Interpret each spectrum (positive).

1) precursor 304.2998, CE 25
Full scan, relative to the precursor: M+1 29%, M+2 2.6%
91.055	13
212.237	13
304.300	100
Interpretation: Benzododecinium, CCCCCCCCCCCC[N+](C)(C)Cc1ccccc1 or a close isomer (C21H38N, [M]+). RT = 1.1 min.
Ranked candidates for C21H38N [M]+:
Benzododecinium, CCCCCCCCCCCC[N+](C)(C)Cc1ccccc1: 0.97
something else: 0.03
Assigned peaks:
m/z 304.300 precursor
m/z 212.237 C14H30N+ (C7H8 lost)
m/z 91.055 C7H7+

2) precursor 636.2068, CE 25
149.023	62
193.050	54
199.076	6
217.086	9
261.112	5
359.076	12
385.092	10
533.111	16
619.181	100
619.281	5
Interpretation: Ion C33H34NO12+, likely [M+NH4]+ of C33H30O12; structure open. RT = 1.2 min.
Assigned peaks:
m/z 533.111 C28H21O11+ (C5H13NO lost)
m/z 217.086 C13H13O3+
m/z 199.076 C13H11O2+
m/z 193.050 C10H9O4+
m/z 149.023 C8H5O3+

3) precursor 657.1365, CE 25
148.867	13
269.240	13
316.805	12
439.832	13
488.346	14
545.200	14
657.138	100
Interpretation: Composition C33H30KO12+; not identified further. This ion alone may not settle the call. RT = 1.2 min

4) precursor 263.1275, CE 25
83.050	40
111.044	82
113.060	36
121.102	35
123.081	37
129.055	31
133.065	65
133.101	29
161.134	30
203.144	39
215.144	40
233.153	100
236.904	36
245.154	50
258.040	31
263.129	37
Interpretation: Tentative composition C15H19O4+. RT = 1.2 min.
Assigned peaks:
m/z 263.129 precursor
m/z 161.134 C12H17+ (C3H2O4 lost)
m/z 133.101 C10H13+ (C5H6O4 lost)
m/z 133.065 C9H9O+ (C6H10O3 lost)
m/z 129.055 C6H9O3+ (C9H10O lost)
m/z 123.081 C8H11O+ (C7H8O3 lost)
m/z 121.102 C9H13+ (C6H6O4 lost)
m/z 113.060 C6H9O2+ (C9H10O2 lost)
m/z 111.044 C6H7O2+ (C9H12O2 lost)
m/z 83.050 C5H7O+ (C10H12O3 lost)

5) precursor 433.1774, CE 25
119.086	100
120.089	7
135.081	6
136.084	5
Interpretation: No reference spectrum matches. No confident formula. By mass alone: 135.081 C9H11O+, 119.086 C9H11+. The spectrum may be mixed. RT = 1.2 min

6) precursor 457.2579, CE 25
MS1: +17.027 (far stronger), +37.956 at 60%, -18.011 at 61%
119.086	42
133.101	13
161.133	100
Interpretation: Tentative composition C27H37O6+. This ion alone may not settle the call. RT = 1.2 min.
Assigned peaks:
m/z 161.133 C12H17+
m/z 133.101 C10H13+
m/z 119.086 C9H11+

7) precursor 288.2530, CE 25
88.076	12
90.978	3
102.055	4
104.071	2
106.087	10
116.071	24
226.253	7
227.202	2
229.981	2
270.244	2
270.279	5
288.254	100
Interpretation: Ion C16H34NO3+, likely [M+H]+ of C16H33NO3; structure open. The spectrum may be mixed. RT = 1.2 min.
Assigned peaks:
m/z 288.254 precursor
m/z 270.244 C16H32NO2+ (H2O lost)
m/z 227.202 C14H27O2+ (C2H7NO lost)
m/z 226.253 C15H32N+ (CH2O3 lost)
m/z 116.071 C5H10NO2+ (C11H24O lost)
m/z 106.087 C4H12NO2+ (C12H22O lost)
m/z 104.071 C4H10NO2+ (C12H24O lost)
m/z 102.055 C4H8NO2+ (C12H26O lost)
m/z 88.076 C4H10NO+

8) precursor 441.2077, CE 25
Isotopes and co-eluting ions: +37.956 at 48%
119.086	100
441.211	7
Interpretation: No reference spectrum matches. Tentative formulas, best first: C17H33N2O11+, score 0.37. By mass alone: 119.086 C9H11+. RT = 1.2 min

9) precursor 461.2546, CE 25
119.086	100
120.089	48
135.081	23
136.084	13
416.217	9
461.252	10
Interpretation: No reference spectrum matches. No confident formula. By mass alone: 135.081 C9H11O+, 119.086 C9H11+. The spectrum may be mixed. RT = 1.2 min

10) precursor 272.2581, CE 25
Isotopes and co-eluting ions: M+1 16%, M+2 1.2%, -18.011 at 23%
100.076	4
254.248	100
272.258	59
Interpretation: Composition C16H34NO2+; not identified further. RT = 1.2 min

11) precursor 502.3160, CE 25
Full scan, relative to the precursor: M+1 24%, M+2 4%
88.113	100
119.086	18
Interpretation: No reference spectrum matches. Tentative formulas, best first: C29H44NO6+, score 0.89. By mass alone: 119.086 C9H11+, 88.113 C5H14N+. RT = 1.2 min

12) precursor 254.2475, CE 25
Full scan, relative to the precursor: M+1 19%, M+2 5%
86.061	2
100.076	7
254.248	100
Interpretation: Composition C16H32NO+; not identified further. RT = 1.2 min.
Assigned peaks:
m/z 254.248 precursor
m/z 100.076 C5H10NO+ (C11H22 lost)
m/z 86.061 C4H8NO+ (C12H24 lost)

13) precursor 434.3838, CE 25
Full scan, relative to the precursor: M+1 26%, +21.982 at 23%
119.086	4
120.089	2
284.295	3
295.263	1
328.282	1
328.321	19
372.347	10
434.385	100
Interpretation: Tentative composition C24H52NO5+. RT = 1.2 min

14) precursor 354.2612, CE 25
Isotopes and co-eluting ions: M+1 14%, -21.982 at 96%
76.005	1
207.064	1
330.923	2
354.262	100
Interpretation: Composition C18H37NNaO4+; not identified further. This ion alone may not settle the call. RT = 1.2 min

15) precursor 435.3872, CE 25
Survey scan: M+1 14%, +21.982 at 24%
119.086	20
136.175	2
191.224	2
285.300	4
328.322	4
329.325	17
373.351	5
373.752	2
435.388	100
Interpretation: Composition C24H52NO5+; not identified further. The selected precursor is its M+1 isotope peak. RT = 1.2 min

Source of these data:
Mass spectrometer: Thermo Q Exactive Orbitrap
Method: positive ion mode
Run type: pooled QC
This injection: chromatography: Reversed phase; ACQUITY UPLC CSH C18 (150 x 2.1mm,1.7um); sample source: Renal cancer cells (RCC4) Factor Value[Ion; material: Renal cancer cells (RCC4)
Study: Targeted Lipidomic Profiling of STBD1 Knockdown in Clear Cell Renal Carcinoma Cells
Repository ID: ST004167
